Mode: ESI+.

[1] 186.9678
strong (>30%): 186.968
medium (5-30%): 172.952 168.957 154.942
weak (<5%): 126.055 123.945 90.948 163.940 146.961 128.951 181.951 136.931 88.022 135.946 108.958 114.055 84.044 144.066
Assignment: Reads as inorganic or metal-containing ion. RT = 5.6 min

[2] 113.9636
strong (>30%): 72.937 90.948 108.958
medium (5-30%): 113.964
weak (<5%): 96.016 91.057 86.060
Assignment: Likely iron adduct ion: FeC2H4NO+. RT = 5.6 min

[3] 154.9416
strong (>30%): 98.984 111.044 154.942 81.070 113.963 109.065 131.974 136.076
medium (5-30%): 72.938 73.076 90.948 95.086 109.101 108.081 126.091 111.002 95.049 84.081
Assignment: Unassigned. RT = 5.8 min

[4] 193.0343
strong (>30%): 129.018 [C5H5O4+] 105.034 176.107 139.003 157.013 [C6H5O5+]
medium (5-30%): 111.008 [C5H3O3+] 72.081 87.008 [C3H3O3+] 134.060
weak (<5%): 115.003 [C4H3O4+] 147.029 95.049
Assignment: Likely Citric acid, O=C(O)CC(O)(CC(=O)O)C(=O)O (C6H8O7, [M+H]+). Class: Carboxylic acids and derivatives. RT = 5.8 min.
Chance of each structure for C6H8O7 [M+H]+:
  Citric acid, O=C(O)CC(O)(CC(=O)O)C(=O)O, p=87%
  none of these, p=13%

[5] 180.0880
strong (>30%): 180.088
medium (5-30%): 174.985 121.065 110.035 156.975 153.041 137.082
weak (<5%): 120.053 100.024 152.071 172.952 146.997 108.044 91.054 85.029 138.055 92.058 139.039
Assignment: Ion C7H10N5O+, likely [M+H]+ of C7H9N5O; structure open. RT = 5.6 min

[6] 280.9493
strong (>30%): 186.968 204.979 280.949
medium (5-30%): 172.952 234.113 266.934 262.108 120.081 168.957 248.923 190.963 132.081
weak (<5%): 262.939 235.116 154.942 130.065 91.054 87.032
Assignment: Reads as inorganic or metal-containing ion. This scan alone may not settle the call. RT = 5.6 min

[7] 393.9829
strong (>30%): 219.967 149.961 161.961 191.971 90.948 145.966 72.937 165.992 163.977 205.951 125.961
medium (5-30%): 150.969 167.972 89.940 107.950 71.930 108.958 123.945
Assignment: Reads as inorganic or metal-containing ion. RT = 5.8 min

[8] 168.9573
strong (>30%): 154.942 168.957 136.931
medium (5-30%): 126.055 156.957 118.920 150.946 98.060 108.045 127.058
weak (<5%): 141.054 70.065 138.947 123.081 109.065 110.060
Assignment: Reads as metal adduct ion. RT = 5.5 min

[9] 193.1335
strong (>30%): 105.033 [C7H5O+] 176.107 [C11H14NO+]
medium (5-30%): 72.081 [C4H10N+] 193.134 [precursor] 134.060 [C8H8NO+]
weak (<5%): 95.049 122.060 187.928
Assignment: [M+H]+ of C11H16N2O; best candidate, uncertain: Aminobutyl benzamide, NCCCCNC(=O)c1ccccc1. Class: Benzene and substituted derivatives. RT = 5.6 min.
Chance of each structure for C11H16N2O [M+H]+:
  Aminobutyl benzamide, NCCCCNC(=O)c1ccccc1, p=68%
  none of these, p=32%

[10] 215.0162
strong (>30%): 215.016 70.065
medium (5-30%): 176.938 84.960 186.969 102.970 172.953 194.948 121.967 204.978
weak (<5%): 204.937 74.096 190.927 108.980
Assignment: Unknown. RT = 5.7 min

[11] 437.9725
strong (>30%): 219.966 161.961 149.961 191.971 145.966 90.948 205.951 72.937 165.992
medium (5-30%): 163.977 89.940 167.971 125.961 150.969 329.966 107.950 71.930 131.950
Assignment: Reads as inorganic or metal-containing ion. RT = 5.8 min

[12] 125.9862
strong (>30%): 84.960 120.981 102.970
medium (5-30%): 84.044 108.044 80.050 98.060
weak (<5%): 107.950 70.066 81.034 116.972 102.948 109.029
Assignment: Likely calcium adduct ion: CaC3H4NO2+. RT = 5.7 min

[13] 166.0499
strong (>30%): 166.050 [precursor]
medium (5-30%): 120.081 110.060 [C6H8NO+] 95.049 [C6H7O+] 151.026 [C7H5NO3+•]
weak (<5%): 122.060 [C7H8NO+] 138.055 [C7H8NO2+] 123.044 [C7H7O2+] 142.967 149.027 103.021 103.054 141.055 107.036 107.049 [C7H7O+]
Assignment: Ion C8H8NO3+, likely [M+H]+ of C8H7NO3; structure open. RT = 5.6 min.
Chance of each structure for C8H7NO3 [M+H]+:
  Coixol, COc1ccc2nc(O)oc2c1, p=45%
  5-methoxy-3H-1,3-benzoxazol-2-one, COc1ccc2oc(=O)[nH]c2c1, p=11%
  none of these, p=44%

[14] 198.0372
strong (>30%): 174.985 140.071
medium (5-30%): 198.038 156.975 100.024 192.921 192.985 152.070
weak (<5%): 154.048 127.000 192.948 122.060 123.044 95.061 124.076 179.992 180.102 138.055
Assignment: Ion formula C6H9NNaO5+; adduct and structure open. Another ion of the same compound would help confirm this. Some main peaks are unassigned, so the spectrum may be mixed. RT = 5.7 min

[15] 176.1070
strong (>30%): 105.034 [C7H5O+] 176.107 [precursor]
medium (5-30%): 130.050 171.026 146.961 130.065 [C9H8N+] 134.060 [C8H8NO+] 125.002 128.951
weak (<5%): 88.039 158.081 140.070 153.956 90.055 97.007 135.945 97.028 122.060
Assignment: Ion formula probably C11H14NO+. RT = 5.7 min

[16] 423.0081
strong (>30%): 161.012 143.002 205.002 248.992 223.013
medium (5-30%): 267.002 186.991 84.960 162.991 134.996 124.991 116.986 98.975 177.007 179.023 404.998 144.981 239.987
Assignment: Reads as metal adduct ion. RT = 5.8 min

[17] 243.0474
strong (>30%): 243.048 [precursor] 157.047 [C5H10NaO4+] 98.984
medium (5-30%): 97.028 [C5H5O2+] 127.039 [C6H7O3+] 201.932 149.961 219.944 90.948 145.966 191.972 72.937 203.912 161.961 163.977 167.972 85.029 [C4H5O2+]
weak (<5%): 171.922
Assignment: Ion formula probably C8H12NaO7+. RT = 5.6 min

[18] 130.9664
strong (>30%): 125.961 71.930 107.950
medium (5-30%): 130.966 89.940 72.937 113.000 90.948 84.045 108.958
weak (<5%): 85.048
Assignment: Reads as inorganic or metal-containing ion. RT = 5.6 min

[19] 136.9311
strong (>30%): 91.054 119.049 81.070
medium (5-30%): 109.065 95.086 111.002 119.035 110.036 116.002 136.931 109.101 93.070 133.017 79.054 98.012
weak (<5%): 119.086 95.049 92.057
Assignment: No annotation. RT = 5.8 min

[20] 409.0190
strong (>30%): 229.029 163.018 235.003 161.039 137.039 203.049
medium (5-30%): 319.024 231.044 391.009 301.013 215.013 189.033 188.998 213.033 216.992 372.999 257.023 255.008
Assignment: Reads as metal adduct ion. RT = 5.8 min

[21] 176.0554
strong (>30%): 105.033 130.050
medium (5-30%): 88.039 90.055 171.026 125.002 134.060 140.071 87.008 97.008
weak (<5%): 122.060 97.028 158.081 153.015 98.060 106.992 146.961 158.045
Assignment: Ion C6H10NO5+, likely [M+H]+ of C6H9NO5; structure open. RT = 5.7 min

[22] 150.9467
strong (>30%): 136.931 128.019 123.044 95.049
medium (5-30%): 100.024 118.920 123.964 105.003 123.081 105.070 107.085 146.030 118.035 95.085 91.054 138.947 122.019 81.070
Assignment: Mass differences fit CH4O to 118.920. RT = 5.6 min

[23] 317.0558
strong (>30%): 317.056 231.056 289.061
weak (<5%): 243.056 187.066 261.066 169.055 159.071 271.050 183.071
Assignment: Mass differences fit CO to 289.061, C3H2O3 to 231.056. Ranked ion formulas (unconfirmed): C10H13N4O6S+ (score 0.17, explains 100%). RT = 5.7 min

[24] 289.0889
strong (>30%): 243.048 [C8H12NaO7+] 157.047 [C5H10NaO4+]
medium (5-30%): 289.089 [precursor] 98.984
weak (<5%): 155.031 127.039 265.894
Assignment: Ion C10H18NaO8+, likely [M+Na]+ of C10H18O8; structure open. Class: Organooxygen compounds. RT = 5.6 min

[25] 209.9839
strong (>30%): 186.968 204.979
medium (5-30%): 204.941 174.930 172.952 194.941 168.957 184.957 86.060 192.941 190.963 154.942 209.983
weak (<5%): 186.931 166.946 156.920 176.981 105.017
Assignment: Reads as inorganic or metal-containing ion. RT = 5.6 min

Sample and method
Organism: Solanum lycopersicum
Mass spectrometer: Q Exactive
Preparation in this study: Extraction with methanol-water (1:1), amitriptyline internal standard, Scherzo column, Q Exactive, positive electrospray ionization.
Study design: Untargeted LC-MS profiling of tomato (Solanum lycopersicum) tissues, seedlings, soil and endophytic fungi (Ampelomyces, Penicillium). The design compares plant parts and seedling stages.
Extract: methanol-water (1:1)
Material: Stem
Method: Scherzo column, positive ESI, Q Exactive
Data set: Tomato Endophyte Positive Mode
Tags: Tomato, Endophyte
